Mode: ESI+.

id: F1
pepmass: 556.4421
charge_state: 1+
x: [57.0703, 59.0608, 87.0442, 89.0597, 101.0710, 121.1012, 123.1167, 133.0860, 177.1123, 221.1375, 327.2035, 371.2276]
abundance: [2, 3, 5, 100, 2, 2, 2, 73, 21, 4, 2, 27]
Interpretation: [M+NH4]+ of C28H58O9; probably Octaethylene glycol monododecyl ether, CCCCCCCCCCCCOCCOCCOCCOCCOCCOCCOCCOCCO or a near isomer. Estimated probability 0.73. RT = 290 s.
Structure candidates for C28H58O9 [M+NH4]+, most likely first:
- 0.73 Octaethylene glycol monododecyl ether, CCCCCCCCCCCCOCCOCCOCCOCCOCCOCCOCCOCCO
- 0.27 none of these

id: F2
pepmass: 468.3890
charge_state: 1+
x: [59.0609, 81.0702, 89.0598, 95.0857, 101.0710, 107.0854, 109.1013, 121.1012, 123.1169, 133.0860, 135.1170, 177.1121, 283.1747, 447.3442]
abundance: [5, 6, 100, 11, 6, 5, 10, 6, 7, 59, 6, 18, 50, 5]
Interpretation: Ion C24H54NO7+, likely [M+NH4]+ of C24H50O7; structure open. Estimated probability 0.80. RT = 292 s.
Structure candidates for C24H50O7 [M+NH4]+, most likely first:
- 0.38 Hexaethylene glycol monododecyl ether, CCCCCCCCCCCCOCCOCCOCCOCCOCCOCCO
- 0.05 CCCCCCCCCCC(C)OCCOCCOCCOCCOCCOCCO (in silico)
- 0.57 none of these

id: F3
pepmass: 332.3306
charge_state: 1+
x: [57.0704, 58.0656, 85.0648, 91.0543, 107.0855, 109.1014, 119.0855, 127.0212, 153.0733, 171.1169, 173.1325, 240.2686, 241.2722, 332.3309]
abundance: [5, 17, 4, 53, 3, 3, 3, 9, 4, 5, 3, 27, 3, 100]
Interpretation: [M]+ of C23H42N; probably Benzyl-dimethyl-tetradecylammonium, CCCCCCCCCCCCCC[N+](C)(C)Cc1ccccc1 or a near isomer. Estimated probability 0.83. RT = 292 s.
Structure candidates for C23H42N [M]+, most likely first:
- 0.83 Benzyl-dimethyl-tetradecylammonium, CCCCCCCCCCCCCC[N+](C)(C)Cc1ccccc1
- 0.17 none of these

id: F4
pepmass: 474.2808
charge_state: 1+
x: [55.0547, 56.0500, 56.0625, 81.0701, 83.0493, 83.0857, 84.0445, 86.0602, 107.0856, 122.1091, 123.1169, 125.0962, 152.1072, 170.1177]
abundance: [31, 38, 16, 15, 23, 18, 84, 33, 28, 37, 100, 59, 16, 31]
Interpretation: Ion C22H40N3O8+, likely [M+NH4]+ of C22H36N2O8; structure open. This ion alone may not settle the call. Estimated probability 0.80. RT = 293 s

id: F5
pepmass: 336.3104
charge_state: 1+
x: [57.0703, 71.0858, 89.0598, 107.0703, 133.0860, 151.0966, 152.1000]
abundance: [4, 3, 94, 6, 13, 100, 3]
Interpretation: [M+NH4]+ of C18H38O4; probably Triethylene Glycol Monododecyl Ether, CCCCCCCCCCCCOCCOCCOCCO or a near isomer. Estimated probability 0.78. RT = 293 s.
Structure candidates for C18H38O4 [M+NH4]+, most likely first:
- 0.78 Triethylene Glycol Monododecyl Ether, CCCCCCCCCCCCOCCOCCOCCO
- 0.05 2-[2-(2-dodecan-2-yloxyethoxy)ethoxy]ethanol, CCCCCCCCCCC(C)OCCOCCOCCO
- 0.04 2-[2-(2-dodecan-3-yloxyethoxy)ethoxy]ethanol, CCCCCCCCCC(CC)OCCOCCOCCO
- 0.13 none of these

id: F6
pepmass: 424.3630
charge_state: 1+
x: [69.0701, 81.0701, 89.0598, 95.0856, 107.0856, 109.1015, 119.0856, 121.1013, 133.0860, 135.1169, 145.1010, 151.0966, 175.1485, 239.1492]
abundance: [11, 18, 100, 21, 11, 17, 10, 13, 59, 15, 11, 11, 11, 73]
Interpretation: [M+NH4]+ of C22H46O6; probably Laureth-5, CCCCCCCCCCCCOCCOCCOCCOCCOCCO or a near isomer. Class: Organooxygen compounds. Estimated probability 0.75. RT = 293 s.
Structure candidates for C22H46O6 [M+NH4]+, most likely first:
- 0.19 Laureth-5, CCCCCCCCCCCCOCCOCCOCCOCCOCCO
- 0.08 CCCCCCCCCCC(C)OCCOCCOCCOCCOCCO
- 0.05 CCCCCCCCCC(CC)OCCOCCOCCOCCOCCO
- 0.68 none of these

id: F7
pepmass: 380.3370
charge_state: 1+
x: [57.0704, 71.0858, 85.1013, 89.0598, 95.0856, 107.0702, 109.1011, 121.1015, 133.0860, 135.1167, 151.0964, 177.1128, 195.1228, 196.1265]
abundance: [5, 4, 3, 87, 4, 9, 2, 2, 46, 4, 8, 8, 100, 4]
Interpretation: [M+NH4]+ of C20H42O5; a weak lead is 3,6,9,12-Tetraoxatetracosan-1-ol, CCCCCCCCCCCCOCCOCCOCCOCCO or something close to it. Class: Organooxygen compounds. Estimated probability 0.69. RT = 294 s.
Structure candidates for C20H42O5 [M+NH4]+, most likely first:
- 0.69 3,6,9,12-Tetraoxatetracosan-1-ol, CCCCCCCCCCCCOCCOCCOCCOCCO
- 0.09 2-[2-[2-(2-dodecan-2-yloxyethoxy)ethoxy]ethoxy]ethanol, CCCCCCCCCCC(C)OCCOCCOCCOCCO
- 0.06 2-[2-[2-(2-dodecan-3-yloxyethoxy)ethoxy]ethoxy]ethanol, CCCCCCCCCC(CC)OCCOCCOCCOCCO
- 0.16 none of these

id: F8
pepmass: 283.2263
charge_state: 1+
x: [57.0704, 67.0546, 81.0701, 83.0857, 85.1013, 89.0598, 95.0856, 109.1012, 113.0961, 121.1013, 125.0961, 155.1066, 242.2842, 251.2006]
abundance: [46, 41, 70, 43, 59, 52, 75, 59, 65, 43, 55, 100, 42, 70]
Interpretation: Neutral losses: CH4O to 251.2006. Tentatively the lipid FA 16:2;O methyl ester (C17H30O3, [M+H]+). Estimated probability 0.50. RT = 294 s

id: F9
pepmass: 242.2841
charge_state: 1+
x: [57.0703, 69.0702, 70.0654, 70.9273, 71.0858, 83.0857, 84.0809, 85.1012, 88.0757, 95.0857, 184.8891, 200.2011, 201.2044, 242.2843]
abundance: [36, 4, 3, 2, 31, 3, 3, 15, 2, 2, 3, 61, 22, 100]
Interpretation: Ion formula C16H36N+; adduct and structure open. RT = 295 s

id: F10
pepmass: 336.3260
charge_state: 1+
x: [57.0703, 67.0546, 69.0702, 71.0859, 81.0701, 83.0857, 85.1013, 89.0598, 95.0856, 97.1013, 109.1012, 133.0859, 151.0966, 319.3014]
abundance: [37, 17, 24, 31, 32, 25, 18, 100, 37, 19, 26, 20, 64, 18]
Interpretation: Ion formula C22H42NO+; adduct and structure open. A better scan would help confirm this. Estimated probability 0.94. RT = 296 s

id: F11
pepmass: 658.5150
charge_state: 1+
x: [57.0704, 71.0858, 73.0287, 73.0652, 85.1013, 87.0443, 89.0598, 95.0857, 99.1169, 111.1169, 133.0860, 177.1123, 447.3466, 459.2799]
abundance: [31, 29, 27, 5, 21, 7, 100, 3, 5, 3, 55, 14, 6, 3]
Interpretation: [M+NH4]+ of C33H68O11; a weak lead is C13-Alcohol-10-ethoxylate, CCCCCCCCCCCCCOCCOCCOCCOCCOCCOCCOCCOCCOCCOCCO or something close to it. Estimated probability 0.51. RT = 296 s.
Structure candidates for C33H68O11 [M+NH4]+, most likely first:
- 0.51 C13-Alcohol-10-ethoxylate, CCCCCCCCCCCCCOCCOCCOCCOCCOCCOCCOCCOCCOCCOCCO
- 0.05 CC(C)CCCCCCCCCCOCCOCCOCCOCCOCCOCCOCCOCCOCCOCCO
- 0.44 none of these

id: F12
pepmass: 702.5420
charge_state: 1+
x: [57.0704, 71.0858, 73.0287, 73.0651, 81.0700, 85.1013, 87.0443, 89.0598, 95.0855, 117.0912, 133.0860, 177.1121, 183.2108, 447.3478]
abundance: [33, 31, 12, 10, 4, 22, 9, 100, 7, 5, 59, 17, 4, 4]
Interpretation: By mass alone: 95.0855 C7H11+, 89.0598 C4H9O2+, 87.0443 C4H7O2+, 85.1013 C6H13+, 73.0651 C4H9O+, 73.0287 C3H5O2+, 71.0858 C5H11+, 57.0704 C4H9+. Possible markers: 89.0598 (polyethylene glycol unit). RT = 297 s

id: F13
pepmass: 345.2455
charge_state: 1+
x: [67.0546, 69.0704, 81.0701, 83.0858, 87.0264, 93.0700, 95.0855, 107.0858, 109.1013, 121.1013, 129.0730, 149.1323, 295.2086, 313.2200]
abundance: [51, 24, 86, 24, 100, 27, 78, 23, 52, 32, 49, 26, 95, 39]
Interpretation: Neutral losses: CH4O to 313.2200. Ion C19H37O3S+, likely [M+H]+ of C19H36O3S; structure open. Estimated probability 0.81. RT = 297 s

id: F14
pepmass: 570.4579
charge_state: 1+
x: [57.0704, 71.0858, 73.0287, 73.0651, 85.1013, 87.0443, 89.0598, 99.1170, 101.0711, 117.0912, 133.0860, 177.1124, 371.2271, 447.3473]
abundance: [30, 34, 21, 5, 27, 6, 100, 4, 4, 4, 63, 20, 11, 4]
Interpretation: [M+NH4]+ of C29H60O9; a weak lead is CCCCCCCCCCCCCOCCOCCOCCOCCOCCOCCOCCOCCO or something close to it. Estimated probability 0.52. RT = 299 s.
Structure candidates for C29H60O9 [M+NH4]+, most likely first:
- 0.41 CCCCCCCCCCCCCOCCOCCOCCOCCOCCOCCOCCOCCO
- 0.10 CC(C)CCCCCCCCCCOCCOCCOCCOCCOCCOCCOCCOCCO
- 0.49 none of these

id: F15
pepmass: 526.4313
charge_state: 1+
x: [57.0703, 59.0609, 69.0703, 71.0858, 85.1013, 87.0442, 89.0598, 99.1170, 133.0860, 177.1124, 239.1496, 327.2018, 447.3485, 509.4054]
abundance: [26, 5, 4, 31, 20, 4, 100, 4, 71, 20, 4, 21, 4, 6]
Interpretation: [M+NH4]+ of C27H56O8; a weak lead is CCCCCCCCCCCCCOCCOCCOCCOCCOCCOCCOCCO or something close to it. Class: Organooxygen compounds. Estimated probability 0.69. RT = 299 s.
Structure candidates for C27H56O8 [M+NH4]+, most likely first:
- 0.69 CCCCCCCCCCCCCOCCOCCOCCOCCOCCOCCOCCO
- 0.04 CC(C)CCCCCCCCCCOCCOCCOCCOCCOCCOCCOCCO
- 0.27 none of these

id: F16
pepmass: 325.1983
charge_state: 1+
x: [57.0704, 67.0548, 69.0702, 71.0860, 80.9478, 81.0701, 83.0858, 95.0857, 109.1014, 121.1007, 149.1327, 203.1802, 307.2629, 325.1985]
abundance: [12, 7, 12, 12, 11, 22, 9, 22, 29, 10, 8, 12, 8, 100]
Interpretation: Ion C16H30NaO5+, likely [M+Na]+ of C16H30O5; structure open. This ion alone may not settle the call. Estimated probability 0.81. RT = 299 s

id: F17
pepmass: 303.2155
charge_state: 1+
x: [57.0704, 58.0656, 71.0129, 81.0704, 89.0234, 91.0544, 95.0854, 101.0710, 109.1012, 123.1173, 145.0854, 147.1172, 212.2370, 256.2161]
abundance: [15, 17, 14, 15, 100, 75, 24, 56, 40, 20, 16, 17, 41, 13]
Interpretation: By mass alone: 147.1172 C11H15+, 123.1173 C9H15+, 109.1012 C8H13+, 101.0710 C4H9N2O+, 95.0854 C7H11+, 91.0544 C7H7+, 89.0234 C3H5O3+, 58.0656 C3H8N+. Possible markers: 91.0544 (benzyl or tropylium). RT = 300 s

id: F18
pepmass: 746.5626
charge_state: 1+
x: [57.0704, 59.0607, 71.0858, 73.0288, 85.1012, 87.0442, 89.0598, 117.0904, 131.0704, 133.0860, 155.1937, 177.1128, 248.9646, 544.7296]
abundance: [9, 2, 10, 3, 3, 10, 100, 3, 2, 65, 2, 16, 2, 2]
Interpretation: Ion C37H80NO13+, likely [M+NH4]+ of C37H76O13; structure open. Estimated probability 0.87. RT = 301 s.
Structure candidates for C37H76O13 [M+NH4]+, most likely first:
- 0.46 CCCCCCCCCCCCCOCCOCCOCCOCCOCCOCCOCCOCCOCCOCCOCCOCCO
- 0.04 CC(C)CCCCCCCCCCOCCOCCOCCOCCOCCOCCOCCOCCOCCOCCOCCOCCO
- 0.50 none of these

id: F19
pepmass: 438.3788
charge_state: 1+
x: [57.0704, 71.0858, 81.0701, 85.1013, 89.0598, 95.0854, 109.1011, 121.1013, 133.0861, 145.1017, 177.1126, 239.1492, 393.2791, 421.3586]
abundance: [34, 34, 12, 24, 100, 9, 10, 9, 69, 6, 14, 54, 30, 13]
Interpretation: Best ion formula, uncertain: C23H52NO6+. Estimated probability 0.58. RT = 301 s.
Structure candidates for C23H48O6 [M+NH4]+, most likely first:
- 0.39 2-[2-[2-[2-(2-tridecoxyethoxy)ethoxy]ethoxy]ethoxy]ethanol, CCCCCCCCCCCCCOCCOCCOCCOCCOCCO
- 0.04 CCCCCCCCC(CCCC)OCCOCCOCCOCCOCCO
- 0.57 none of these

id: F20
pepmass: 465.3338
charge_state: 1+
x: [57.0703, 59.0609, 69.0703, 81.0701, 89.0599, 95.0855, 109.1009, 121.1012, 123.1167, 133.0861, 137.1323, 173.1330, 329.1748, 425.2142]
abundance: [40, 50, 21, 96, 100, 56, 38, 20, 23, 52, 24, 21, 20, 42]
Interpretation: By mass alone: 137.1323 C10H17+, 123.1167 C9H15+, 109.1009 C8H13+, 95.0855 C7H11+, 89.0599 C4H9O2+, 81.0701 C6H9+, 59.0609 C2H7N2+, 57.0703 C4H9+. Possible markers: 89.0599 (polyethylene glycol unit). RT = 301 s

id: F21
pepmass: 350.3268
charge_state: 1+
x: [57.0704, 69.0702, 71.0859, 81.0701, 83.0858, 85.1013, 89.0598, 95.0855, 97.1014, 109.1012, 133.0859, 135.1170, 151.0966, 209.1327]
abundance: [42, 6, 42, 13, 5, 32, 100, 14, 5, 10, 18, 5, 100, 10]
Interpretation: [M+NH4]+ of C19H40O4; a weak lead is 2-[2-(2-tridecoxyethoxy)ethoxy]ethanol, CCCCCCCCCCCCCOCCOCCOCCO or something close to it. Estimated probability 0.56. RT = 302 s.
Structure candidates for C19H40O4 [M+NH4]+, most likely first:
- 0.56 2-[2-(2-tridecoxyethoxy)ethoxy]ethanol, CCCCCCCCCCCCCOCCOCCOCCO
- 0.07 2-[2-[2-(11-methyldodecoxy)ethoxy]ethoxy]ethanol, CC(C)CCCCCCCCCCOCCOCCOCCO
- 0.37 none of these

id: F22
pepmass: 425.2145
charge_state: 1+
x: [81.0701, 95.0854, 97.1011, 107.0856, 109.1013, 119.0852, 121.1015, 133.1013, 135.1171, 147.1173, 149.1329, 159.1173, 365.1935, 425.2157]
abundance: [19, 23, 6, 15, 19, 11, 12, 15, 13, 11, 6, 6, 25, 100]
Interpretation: Neutral losses: C2H4O2 to 365.1935. Ion C20H34NaO8+, likely [M+Na]+ of C20H34O8; structure open. Estimated probability 0.79. RT = 302 s

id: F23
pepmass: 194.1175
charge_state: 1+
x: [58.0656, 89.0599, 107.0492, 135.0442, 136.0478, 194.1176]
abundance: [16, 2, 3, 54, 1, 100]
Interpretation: Neutral losses: C3H9N to 135.0442. Ion C11H16NO2+, likely [M]+ of C11H16NO2; structure open. Estimated probability 0.88. RT = 303 s.
Structure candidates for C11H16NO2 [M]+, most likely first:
- 0.57 (4-carboxyphenyl)methyl-trimethylazanium, C[N+](C)(C)Cc1ccc(C(=O)O)cc1
- 0.06 (3-carboxyphenyl)methyl-trimethylazanium, C[N+](C)(C)Cc1cccc(C(=O)O)c1
- 0.37 none of these

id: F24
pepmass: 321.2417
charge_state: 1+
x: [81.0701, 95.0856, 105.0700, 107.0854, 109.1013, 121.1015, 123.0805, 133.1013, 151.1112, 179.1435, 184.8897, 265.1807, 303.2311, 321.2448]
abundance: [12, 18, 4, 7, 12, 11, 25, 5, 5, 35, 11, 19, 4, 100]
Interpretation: Neutral losses: H2O to 303.2311, C4H8 to 265.1807. Tentatively the lipid FA 20:4;O (C20H32O3, [M+H]+). Estimated probability 0.50. RT = 303 s

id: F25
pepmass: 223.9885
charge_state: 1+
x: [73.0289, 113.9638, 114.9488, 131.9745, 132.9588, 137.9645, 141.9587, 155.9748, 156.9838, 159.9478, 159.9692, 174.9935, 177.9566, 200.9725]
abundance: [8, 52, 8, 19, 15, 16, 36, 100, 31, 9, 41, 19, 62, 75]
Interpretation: Reads as inorganic or metal-containing ion. Estimated probability 0.80. RT = 305 s

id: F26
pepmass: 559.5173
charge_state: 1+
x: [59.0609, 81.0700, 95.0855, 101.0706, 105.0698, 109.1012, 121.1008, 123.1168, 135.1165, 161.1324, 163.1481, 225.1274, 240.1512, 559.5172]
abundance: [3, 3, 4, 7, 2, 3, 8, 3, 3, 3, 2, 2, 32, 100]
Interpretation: Best ion formula, uncertain: C36H67N2O2+. A better scan would help confirm this. Estimated probability 0.81. RT = 306 s

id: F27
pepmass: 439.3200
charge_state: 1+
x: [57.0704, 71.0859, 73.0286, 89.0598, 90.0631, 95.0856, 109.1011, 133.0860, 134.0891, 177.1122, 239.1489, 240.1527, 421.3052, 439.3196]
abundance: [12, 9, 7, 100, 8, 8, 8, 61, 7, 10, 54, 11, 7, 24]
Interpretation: Best ion formula, uncertain: C29H43O3+. This ion alone may not settle the call. Estimated probability 0.74. RT = 306 s

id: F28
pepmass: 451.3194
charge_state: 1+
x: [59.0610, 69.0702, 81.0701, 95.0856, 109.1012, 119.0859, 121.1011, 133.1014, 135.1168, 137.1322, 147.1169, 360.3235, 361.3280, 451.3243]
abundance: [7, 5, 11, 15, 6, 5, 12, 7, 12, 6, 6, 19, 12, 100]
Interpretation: Ion formula C30H43O3+; adduct and structure open. A better scan would help confirm this. Estimated probability 0.95. RT = 307 s

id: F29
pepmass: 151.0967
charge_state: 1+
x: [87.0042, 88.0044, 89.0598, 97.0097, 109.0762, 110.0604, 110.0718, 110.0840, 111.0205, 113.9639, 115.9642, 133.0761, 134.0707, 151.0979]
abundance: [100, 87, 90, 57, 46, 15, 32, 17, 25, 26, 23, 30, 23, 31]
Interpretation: Neutral losses: NH3 to 134.0707. By mass alone: 134.0707 C7H8N3+, 109.0762 C6H9N2+, 89.0598 C4H9O2+. Possible markers: 89.0598 (polyethylene glycol unit). RT = 308 s

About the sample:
Source given for the study: environmental samples
MS platform: Q Exactive
Preparation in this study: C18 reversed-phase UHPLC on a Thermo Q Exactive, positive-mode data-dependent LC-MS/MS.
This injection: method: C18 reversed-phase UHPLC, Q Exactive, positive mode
Title: EMP 500 Metabolomics
